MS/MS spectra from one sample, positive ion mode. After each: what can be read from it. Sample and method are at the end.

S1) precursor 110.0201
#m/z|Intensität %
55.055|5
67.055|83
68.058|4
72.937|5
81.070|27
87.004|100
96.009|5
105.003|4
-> Likely magnesium adduct ion: MgC2H4N3O+. A better scan would help confirm this. RT 3.6 min.

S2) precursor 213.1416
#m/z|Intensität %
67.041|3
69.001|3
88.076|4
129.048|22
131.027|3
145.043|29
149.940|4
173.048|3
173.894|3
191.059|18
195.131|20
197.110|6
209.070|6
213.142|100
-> Neutral losses: H2O to 195.131. RT 3.6 min.

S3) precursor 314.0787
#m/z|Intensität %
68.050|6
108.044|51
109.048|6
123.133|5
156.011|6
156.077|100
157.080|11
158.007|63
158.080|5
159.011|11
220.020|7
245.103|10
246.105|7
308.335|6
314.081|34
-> Fragments with one fitting formula: 156.077 C6H10N3O2+, 108.044 C6H6NO+, 68.050 C4H6N+. RT 3.7 min.

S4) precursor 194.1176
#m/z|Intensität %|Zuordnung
58.066|15|C3H8N+ (loss of C8H8O2)
71.952|6|
135.044|64|C8H7O2+ (loss of C3H9N)
194.118|100|C11H16NO2+ precursor
-> [M]+ of C11H16NO2; best candidate, uncertain: (4-carboxyphenyl)methyl-trimethylazanium, C[N+](C)(C)Cc1ccc(C(=O)O)cc1. RT 3.7 min.
Candidates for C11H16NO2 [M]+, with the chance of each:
- (4-carboxyphenyl)methyl-trimethylazanium, C[N+](C)(C)Cc1ccc(C(=O)O)cc1 57%
- (3-carboxyphenyl)methyl-trimethylazanium, C[N+](C)(C)Cc1cccc(C(=O)O)c1 6%
- none of these 37%

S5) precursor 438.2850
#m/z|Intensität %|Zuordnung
54.036|5|
267.274|6|
274.216|44|C18H28NO+ (loss of C6H12O5)
279.023|5|
292.229|6|
438.284|100|C24H40NO6+ precursor
-> Tentative composition C24H40NO6+. RT 3.7 min.

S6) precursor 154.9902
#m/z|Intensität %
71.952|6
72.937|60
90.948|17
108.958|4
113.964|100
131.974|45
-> Reads as inorganic or metal-containing ion. RT 3.7 min.

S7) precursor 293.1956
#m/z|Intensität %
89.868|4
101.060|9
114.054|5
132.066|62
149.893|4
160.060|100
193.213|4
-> Fragments with one fitting formula: 101.060 C5H9O2+. RT 3.7 min.

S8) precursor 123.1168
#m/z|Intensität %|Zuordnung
67.055|14|C5H7+ (loss of C4H8)
72.937|48|
79.054|8|C6H7+ (loss of C3H8)
81.070|100|C6H9+ (loss of C3H6)
90.948|19|
95.085|13|C7H11+ (loss of C2H4)
113.964|7|
123.117|44|C9H15+ precursor
-> Composition C9H15+; not identified further. A better scan would help confirm this. RT 3.7 min.

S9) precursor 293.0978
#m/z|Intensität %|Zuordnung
69.898|5|
132.065|60|C5H10NO3+ (loss of C5H7NO5)
160.060|100|C6H10NO4+ (piece *CCN(CC(=O)O)CC(=O)O)
-> Likely EDTA, O=C(O)CN(CCN(CC(=O)O)CC(=O)O)CC(=O)O (C10H16N2O8, [M+H]+). RT 3.8 min.
Candidates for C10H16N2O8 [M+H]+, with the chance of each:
- EDTA, O=C(O)CN(CCN(CC(=O)O)CC(=O)O)CC(=O)O 71%
- EDDS, O=C(O)CC(NCCNC(CC(=O)O)C(=O)O)C(=O)O 11%
- O=COCN(CCN(CC(=O)O)CC(=O)O)COC=O 4%
- none of these 14%

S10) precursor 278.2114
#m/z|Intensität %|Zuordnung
80.948|6|
225.941|2|
232.206|3|C16H26N+ (loss of CH2O2)
260.200|34|C17H26NO+ (loss of H2O)
261.065|2|
261.203|2|
278.211|100|C17H28NO2+ precursor
-> Ion C17H28NO2+, likely [M+H]+ of C17H27NO2; structure open. RT 3.8 min.

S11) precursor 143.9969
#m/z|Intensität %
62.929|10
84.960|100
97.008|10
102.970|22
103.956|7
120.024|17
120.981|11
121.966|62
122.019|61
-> Reads as inorganic or metal-containing ion. A better scan would help confirm this. RT 3.9 min.

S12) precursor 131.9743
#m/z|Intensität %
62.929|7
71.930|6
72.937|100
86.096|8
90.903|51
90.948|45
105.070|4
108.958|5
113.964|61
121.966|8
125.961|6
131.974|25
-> Reads as inorganic or metal-containing ion. RT 3.9 min.

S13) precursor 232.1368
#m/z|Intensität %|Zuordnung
55.055|4|C4H7+ (loss of C7H15NO2S)
58.995|26|C2H3S+ (loss of C9H19NO2)
67.055|33|C5H7+ (loss of C6H15NO2S)
69.070|52|C5H9+ (loss of C6H13NO2S)
76.022|18|C2H6NS+ (loss of C9H16O2)
83.086|4|C6H11+ (loss of C5H11NO2S)
84.960|5|
86.990|20|C3H3OS+ (loss of C8H19NO)
87.026|48|C4H7S+ (loss of C7H15NO2)
101.042|8|C5H9S+ (loss of C6H13NO2)
105.001|19|C3H5O2S+ (loss of C8H17N)
109.101|35|C8H13+ (loss of C3H9NO2S)
116.053|5|C5H10NS+ (loss of C6H12O2)
128.143|100|C8H18N+ (loss of C3H4O2S)
186.131|49|C10H20NS+ (loss of CH2O2)
215.110|95|C11H19O2S+ (loss of NH3)
232.136|70|C11H22NO2S+ precursor
-> Likely 2-heptyl-1,3-thiazolidine-4-carboxylic acid, CCCCCCCC1NC(C(=O)O)CS1 (C11H21NO2S, [M+H]+). Likely class: Carboxylic acids and derivatives. RT 3.9 min.
Candidates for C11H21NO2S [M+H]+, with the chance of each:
- 2-heptyl-1,3-thiazolidine-4-carboxylic acid, CCCCCCCC1NC(C(=O)O)CS1 71%
- 2-heptan-3-yl-1,3-thiazolidine-4-carboxylic acid, CCCCC(CC)C1NC(C(=O)O)CS1 3%
- none of these 26%

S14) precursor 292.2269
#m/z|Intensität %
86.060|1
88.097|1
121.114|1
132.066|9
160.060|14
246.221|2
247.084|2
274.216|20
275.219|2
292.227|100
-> Tentative composition C18H30NO2+. RT 4.0 min.

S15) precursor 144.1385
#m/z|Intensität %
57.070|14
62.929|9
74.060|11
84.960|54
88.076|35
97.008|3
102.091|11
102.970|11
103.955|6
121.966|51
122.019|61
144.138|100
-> Ion C8H18NO+, likely [M+H]+ of C8H17NO; structure open. RT 4.0 min.

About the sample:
Organism: Mus musculus
Instrument: Q Exactive
Study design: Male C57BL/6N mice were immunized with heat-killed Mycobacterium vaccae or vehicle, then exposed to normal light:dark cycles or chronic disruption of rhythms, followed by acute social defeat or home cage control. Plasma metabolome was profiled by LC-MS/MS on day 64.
Strain: C57BL/6N
Social defeat: yes
Latitude and longitude as deposited: 40.10 N, 107.25 W
Treatment: vehicle (borate-buffered saline)
Material: blood plasma
Setting: chronic disruption of rhythms
Method: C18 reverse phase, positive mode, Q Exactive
Time: day 64
Dataset: ONR Primary - plasma
Accession: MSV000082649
